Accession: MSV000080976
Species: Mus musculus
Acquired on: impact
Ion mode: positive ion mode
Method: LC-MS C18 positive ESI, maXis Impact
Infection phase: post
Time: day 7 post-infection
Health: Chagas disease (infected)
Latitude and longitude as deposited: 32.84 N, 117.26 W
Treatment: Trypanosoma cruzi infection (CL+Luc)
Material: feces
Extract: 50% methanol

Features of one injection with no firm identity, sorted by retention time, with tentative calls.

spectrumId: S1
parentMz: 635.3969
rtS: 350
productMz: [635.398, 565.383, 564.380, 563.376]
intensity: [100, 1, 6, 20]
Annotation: The ion is C30H60NaO12+. Another ion of the same compound would help confirm this.

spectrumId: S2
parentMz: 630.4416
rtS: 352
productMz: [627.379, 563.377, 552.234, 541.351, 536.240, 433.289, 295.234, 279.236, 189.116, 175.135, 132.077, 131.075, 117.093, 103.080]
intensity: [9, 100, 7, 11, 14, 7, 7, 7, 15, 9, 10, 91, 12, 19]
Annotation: Ion formula probably C30H64NO12+.

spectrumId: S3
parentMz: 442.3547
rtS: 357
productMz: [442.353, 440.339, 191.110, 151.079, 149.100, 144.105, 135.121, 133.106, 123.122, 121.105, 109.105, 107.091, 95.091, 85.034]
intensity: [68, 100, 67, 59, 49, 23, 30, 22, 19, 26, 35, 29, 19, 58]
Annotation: Ion formula probably C25H48NO5+. A better scan would help confirm this. Much of the strong signal is not assigned to this ion.
